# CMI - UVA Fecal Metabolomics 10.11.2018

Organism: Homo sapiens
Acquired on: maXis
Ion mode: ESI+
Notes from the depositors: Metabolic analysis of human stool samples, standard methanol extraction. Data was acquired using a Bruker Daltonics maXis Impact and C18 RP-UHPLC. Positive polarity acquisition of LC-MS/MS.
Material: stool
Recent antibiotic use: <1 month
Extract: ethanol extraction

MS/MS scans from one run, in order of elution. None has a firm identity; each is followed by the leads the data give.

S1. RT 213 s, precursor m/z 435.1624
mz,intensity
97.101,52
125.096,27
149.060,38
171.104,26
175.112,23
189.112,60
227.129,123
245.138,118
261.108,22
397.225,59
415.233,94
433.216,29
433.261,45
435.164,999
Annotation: C20H28NaO9+; most likely C20H28O9 as [M+Na]+. No structure assigned. Another ion of the same compound would help confirm this. Estimated probability 0.70.
Peak formulas, by exact mass: 435.164 precursor | 261.108 C13H18NaO4+ | 245.138 C12H21O5+ | 227.129 C12H19O4+ | 189.112 C9H17O4+ | 175.112 C12H15O+ | 149.060 C9H9O2+ | 125.096 C8H13O+ | 97.101 C7H13+

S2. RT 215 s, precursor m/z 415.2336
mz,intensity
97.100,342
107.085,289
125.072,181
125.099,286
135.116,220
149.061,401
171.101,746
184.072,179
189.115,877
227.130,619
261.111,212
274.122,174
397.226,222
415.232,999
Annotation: Composition C21H35O8+; not identified further. This scan alone may not settle the call.

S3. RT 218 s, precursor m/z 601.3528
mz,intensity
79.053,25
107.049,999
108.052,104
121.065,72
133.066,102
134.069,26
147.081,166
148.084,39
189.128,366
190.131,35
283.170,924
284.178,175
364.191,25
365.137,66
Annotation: Best ion formula, uncertain: C38H49O6+. Estimated probability 0.80.
Peak formulas, by exact mass: 365.137 C22H21O5+ | 284.178 C19H24O2+• | 283.170 C19H23O2+ | 189.128 C13H17O+ | 147.081 C10H11O+ | 133.066 C9H9O+ | 121.065 C8H9O+ | 107.049 C7H7O+

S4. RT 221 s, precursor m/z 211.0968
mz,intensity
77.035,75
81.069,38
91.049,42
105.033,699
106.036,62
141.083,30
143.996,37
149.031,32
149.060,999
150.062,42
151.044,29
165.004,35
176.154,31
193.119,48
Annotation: [M+H]+ of C11H14O4; best candidate, uncertain: 2-(2-Hydroxyethoxy)ethyl benzoate, O=C(OCCOCCO)c1ccccc1. Likely class: Benzene and substituted derivatives. This scan alone may not settle the call. Estimated probability 0.66.
Peak formulas, by exact mass: 149.060 C9H9O2+ (C2H6O2 lost) | 105.033 C7H5O+
Chance of each structure for C11H14O4 [M+H]+: 2-(2-Hydroxyethoxy)ethyl benzoate, O=C(OCCOCCO)c1ccccc1 0.66 | other 0.34

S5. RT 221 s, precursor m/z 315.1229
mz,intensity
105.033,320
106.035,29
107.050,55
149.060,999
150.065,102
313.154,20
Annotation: [M+H]+ of C18H18O5; a weak lead is Diethylene glycol dibenzoate, O=C(OCCOCCOC(=O)c1ccccc1)c1ccccc1 or something close to it. This scan alone may not settle the call. Estimated probability 0.69.
Peak formulas, by exact mass: 149.060 C9H9O2+ | 105.033 C7H5O+
Chance of each structure for C18H18O5 [M+H]+: Diethylene glycol dibenzoate, O=C(OCCOCCOC(=O)c1ccccc1)c1ccccc1 0.44 | other 0.56

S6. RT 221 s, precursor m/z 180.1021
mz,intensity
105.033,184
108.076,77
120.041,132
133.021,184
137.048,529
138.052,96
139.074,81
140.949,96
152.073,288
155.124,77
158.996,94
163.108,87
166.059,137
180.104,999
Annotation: Formula: undetermined. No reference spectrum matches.

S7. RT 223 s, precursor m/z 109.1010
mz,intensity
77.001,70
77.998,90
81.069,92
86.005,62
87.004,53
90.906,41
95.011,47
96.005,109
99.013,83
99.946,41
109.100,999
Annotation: Composition C8H13+; not identified further. This scan alone may not settle the call.

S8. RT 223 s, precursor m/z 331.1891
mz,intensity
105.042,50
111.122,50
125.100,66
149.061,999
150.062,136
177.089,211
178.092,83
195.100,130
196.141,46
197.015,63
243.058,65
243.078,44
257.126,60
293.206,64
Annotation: Best ion formula, uncertain: C18H28NaO4+. Much of the strong signal is not assigned to this ion.

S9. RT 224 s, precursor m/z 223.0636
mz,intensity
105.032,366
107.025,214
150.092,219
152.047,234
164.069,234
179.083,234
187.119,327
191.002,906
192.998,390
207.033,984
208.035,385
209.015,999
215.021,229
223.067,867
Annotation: Formula: undetermined. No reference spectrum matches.

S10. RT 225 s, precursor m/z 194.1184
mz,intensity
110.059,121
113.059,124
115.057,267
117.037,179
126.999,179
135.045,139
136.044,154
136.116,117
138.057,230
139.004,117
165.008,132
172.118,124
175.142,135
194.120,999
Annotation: Losses from the precursor: C3H9N to 135.045. Formula: undetermined. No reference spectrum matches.

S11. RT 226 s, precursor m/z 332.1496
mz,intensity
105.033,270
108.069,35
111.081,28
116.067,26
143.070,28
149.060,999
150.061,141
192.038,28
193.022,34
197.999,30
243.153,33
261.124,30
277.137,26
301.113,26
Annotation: [M+NH4]+ of C18H18O5: Diethylene glycol dibenzoate, O=C(OCCOCCOC(=O)c1ccccc1)c1ccccc1. Likely class: Benzene and substituted derivatives. This scan alone may not settle the call. Estimated probability 0.91.
Peak formulas, by exact mass: 149.060 C9H9O2+ (*CCOC(=O)c1ccccc1) | 105.033 C7H5O+ benzoyl
Chance of each structure for C18H18O5 [M+NH4]+: Diethylene glycol dibenzoate, O=C(OCCOCCOC(=O)c1ccccc1)c1ccccc1 0.91 | other 0.09

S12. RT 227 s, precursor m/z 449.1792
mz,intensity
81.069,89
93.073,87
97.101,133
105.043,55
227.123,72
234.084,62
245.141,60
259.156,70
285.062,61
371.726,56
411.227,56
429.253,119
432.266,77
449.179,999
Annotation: Best ion formula, uncertain: C21H30NaO9+. This scan alone may not settle the call.

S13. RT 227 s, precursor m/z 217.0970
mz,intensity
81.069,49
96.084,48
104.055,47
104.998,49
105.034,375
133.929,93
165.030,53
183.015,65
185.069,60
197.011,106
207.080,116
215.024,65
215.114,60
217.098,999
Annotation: Best ion formula, uncertain: C12H13N2O2+.

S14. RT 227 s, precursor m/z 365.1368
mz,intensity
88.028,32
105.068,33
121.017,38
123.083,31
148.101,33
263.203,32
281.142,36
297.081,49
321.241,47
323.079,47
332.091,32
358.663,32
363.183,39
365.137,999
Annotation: Best ion formula, uncertain: C20H22NaO5+. This scan alone may not settle the call.

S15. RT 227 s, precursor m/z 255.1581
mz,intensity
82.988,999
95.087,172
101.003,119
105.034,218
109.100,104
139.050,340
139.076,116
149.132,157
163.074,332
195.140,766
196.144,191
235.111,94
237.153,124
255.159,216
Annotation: Best ion formula, uncertain: C14H23O4+. This scan alone may not settle the call. Much of the strong signal is not assigned to this ion.
